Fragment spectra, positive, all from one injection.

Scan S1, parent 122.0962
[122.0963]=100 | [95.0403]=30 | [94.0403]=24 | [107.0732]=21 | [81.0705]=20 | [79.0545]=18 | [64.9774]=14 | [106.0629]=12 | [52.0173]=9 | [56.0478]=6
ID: The ion is C8H12N+.

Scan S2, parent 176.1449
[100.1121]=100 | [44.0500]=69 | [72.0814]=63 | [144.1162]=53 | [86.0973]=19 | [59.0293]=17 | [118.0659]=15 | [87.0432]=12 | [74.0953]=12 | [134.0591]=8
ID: Low-mass fragments fit 100.1121 C6H14N+, 44.0500 C2H6N+.

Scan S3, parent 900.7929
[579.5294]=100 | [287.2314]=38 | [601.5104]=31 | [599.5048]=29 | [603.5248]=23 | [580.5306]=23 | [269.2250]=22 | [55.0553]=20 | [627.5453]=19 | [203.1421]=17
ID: No annotation.

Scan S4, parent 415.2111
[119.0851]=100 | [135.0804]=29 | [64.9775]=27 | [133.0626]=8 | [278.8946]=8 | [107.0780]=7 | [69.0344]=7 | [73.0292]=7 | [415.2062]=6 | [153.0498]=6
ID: Ion C24H31O6+, likely [M+H]+ of C24H30O6; structure open.
Ranked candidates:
Dimethyldibenzylidene sorbitol, Cc1ccc(C2OC3COC(c4ccc(C)c(C)c4)OC3C(C(O)CO)O2)cc1C as [M+H]+: 0.15
CCc1ccc(C2OC3COC(c4ccc(CC)cc4)OC3C(C(O)CO)O2)cc1 as [M+H]+: 0.13
Schizandrin, COc1cc2c(c(OC)c1OC)-c1c(cc(OC)c(OC)c1OC)CC(C)(O)C(C)C2 as [M+H-H2O]+: 0.07
other: 0.65
Fragment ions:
m/z 415.2062 precursor
m/z 135.0804 C9H11O+
m/z 119.0851 C9H11+
m/z 73.0292 C3H5O2+

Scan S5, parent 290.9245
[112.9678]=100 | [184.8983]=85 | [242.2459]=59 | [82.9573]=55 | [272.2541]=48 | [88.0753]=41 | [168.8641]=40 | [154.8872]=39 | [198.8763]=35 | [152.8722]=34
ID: Low-mass fragments fit 88.0753 C4H10NO+.

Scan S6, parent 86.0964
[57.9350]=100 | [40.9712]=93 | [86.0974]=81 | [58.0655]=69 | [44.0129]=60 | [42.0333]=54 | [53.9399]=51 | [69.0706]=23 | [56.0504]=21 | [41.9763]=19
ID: Mass differences fit NH3 to 69.0706, C2H4 to 58.0655. Low-mass fragments fit 58.0655 C3H8N+, 42.0333 C2H4N+.

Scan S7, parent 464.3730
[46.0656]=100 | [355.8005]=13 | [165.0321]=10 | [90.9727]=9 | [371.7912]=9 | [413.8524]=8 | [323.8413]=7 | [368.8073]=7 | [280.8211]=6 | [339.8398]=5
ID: Ion formula probably C28H50NO4+.
Fragment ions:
m/z 46.0656 C2H8N+

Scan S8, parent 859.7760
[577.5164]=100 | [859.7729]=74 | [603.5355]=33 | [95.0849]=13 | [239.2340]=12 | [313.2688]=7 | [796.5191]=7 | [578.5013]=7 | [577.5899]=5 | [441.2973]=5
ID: Ion formula probably C55H103O6+.
Fragment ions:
m/z 859.7729 precursor
m/z 603.5355 C39H71O4+
m/z 577.5899 C39H77O2+
m/z 577.5164 C37H69O4+
m/z 95.0849 C7H11+

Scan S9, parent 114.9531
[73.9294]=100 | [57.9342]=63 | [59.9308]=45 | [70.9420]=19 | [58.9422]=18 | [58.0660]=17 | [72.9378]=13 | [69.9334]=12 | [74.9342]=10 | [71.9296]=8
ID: Reads as inorganic or metal-containing ion.

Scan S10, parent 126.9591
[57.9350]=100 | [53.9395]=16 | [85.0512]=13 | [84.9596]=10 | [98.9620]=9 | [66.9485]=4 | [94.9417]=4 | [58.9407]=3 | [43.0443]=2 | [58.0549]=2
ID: Reads as inorganic or metal-containing ion.

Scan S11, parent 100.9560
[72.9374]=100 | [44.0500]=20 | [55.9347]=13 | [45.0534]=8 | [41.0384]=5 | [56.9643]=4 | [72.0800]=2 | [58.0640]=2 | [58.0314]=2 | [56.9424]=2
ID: Reads as inorganic or metal-containing ion.

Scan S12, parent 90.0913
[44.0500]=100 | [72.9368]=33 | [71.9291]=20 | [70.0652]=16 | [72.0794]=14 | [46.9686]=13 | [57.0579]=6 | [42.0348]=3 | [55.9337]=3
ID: [M+H]+ of C4H11NO, probably Dimethylethanolamine, CN(C)CCO. Class: Organonitrogen compounds.
Ranked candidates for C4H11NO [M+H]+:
Dimethylethanolamine, CN(C)CCO: 0.70
other: 0.30
Fragment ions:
m/z 44.0500 C2H6N+ loss of C2H6O

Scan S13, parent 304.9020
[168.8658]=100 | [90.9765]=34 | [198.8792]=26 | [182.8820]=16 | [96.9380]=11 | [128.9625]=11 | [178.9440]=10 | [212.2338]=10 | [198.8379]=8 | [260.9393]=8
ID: Reads as inorganic or metal-containing ion.

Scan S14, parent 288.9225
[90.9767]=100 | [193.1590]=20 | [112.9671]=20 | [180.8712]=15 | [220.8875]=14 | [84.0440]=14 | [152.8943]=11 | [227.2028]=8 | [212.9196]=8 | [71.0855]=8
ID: Reads as inorganic or metal-containing ion.

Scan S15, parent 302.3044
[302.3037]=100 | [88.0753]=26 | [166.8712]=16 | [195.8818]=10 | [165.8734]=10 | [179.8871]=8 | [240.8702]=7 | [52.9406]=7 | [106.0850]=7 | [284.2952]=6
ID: Ion formula probably C18H40NO2+.

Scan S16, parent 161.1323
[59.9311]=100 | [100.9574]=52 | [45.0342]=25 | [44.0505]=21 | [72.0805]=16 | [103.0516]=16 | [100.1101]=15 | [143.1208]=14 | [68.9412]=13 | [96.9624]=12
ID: Mass differences fit H2O to 143.1208.

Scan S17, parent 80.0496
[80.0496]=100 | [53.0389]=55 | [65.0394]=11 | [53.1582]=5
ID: The ion is C5H6N+. Class: Pyridines and derivatives. This scan alone may not settle the call.
Fragment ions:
m/z 80.0496 precursor
m/z 53.0389 C4H5+ loss of HCN

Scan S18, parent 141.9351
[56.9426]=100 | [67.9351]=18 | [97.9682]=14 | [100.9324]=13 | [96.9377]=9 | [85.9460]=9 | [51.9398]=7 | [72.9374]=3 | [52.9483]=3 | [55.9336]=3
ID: Reads as inorganic or metal-containing ion.

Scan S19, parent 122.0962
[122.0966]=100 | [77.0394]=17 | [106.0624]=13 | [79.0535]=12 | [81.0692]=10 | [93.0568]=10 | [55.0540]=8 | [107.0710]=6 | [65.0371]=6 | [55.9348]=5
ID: The ion is C8H12N+.

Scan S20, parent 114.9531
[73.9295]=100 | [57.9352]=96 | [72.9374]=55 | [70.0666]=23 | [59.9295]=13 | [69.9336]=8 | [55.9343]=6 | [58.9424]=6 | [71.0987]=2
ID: Reads as inorganic or metal-containing ion.

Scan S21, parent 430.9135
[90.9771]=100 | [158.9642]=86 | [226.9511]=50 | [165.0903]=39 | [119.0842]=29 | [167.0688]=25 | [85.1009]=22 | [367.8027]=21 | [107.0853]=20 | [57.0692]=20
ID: Low-mass fragments fit 107.0853 C8H11+, 85.1009 C6H13+, 57.0692 C4H9+.

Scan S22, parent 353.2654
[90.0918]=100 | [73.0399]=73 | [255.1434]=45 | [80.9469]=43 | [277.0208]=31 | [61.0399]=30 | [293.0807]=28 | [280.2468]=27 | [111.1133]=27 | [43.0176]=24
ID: Low-mass fragments fit 73.0399 C2H5N2O+, 43.0176 C2H3O+.

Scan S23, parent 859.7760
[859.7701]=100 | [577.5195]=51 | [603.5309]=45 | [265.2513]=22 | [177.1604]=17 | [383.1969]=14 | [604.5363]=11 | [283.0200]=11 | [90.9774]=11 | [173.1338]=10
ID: Ion formula probably C55H103O6+.
Fragment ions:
m/z 859.7701 precursor
m/z 603.5309 C39H71O4+
m/z 577.5195 C37H69O4+
m/z 265.2513 C18H33O+

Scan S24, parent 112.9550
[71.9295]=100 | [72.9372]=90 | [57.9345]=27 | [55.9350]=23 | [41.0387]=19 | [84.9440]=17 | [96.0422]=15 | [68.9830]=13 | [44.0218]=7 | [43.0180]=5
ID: Reads as inorganic or metal-containing ion.

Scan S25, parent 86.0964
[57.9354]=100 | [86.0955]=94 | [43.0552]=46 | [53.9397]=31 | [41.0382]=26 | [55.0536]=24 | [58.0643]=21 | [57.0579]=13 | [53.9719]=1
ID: Ion C5H12N+, likely [M+H]+ of C5H11N; structure open.

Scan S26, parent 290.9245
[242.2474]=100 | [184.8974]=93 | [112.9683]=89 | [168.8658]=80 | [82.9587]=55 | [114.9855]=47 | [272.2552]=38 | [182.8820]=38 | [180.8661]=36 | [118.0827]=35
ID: No annotation.

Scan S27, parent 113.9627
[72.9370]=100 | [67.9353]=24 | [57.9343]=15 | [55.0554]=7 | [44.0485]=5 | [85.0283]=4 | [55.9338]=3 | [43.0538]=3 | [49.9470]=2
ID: Reads as inorganic or metal-containing ion.

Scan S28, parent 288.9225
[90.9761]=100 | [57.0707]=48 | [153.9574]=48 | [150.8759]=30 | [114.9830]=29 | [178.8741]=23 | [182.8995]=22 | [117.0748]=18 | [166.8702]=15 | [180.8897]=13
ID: Reads as inorganic or metal-containing ion.

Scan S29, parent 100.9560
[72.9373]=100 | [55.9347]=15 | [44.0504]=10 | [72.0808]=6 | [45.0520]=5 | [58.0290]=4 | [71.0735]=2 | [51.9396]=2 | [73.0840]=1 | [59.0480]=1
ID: Reads as inorganic or metal-containing ion.

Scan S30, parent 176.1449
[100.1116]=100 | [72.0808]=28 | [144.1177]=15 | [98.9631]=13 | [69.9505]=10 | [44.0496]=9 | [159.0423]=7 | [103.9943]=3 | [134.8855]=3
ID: Mass differences fit CH4O to 144.1177. Low-mass fragments fit 100.1116 C6H14N+, 72.0808 C4H10N+, 44.0496 C2H6N+.

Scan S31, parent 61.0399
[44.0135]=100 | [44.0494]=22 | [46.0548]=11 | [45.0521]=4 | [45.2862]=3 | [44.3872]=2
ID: Ion formula probably CH5N2O+.
Ranked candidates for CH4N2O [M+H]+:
Urea, NC(N)=O: 0.45
other: 0.55
Fragment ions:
m/z 44.0135 CH2NO+ loss of NH3

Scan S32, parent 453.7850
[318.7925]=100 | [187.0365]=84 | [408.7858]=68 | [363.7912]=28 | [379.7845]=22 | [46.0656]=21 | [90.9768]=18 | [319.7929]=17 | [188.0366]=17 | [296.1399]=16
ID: Reads as inorganic or metal-containing ion.

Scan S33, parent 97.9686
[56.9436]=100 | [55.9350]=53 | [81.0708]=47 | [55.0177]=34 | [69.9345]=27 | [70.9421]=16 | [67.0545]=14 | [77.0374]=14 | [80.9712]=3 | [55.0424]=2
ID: Reads as inorganic or metal-containing ion.

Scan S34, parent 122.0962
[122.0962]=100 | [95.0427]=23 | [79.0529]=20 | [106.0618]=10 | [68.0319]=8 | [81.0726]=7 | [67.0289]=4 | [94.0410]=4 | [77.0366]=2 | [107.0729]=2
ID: Ion formula probably C8H12N+. This spectrum alone may not be enough to confirm it.

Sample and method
Sample origin: Homo sapiens
Mass spectrometer: 6545 Q-TOF LC/MS
Project: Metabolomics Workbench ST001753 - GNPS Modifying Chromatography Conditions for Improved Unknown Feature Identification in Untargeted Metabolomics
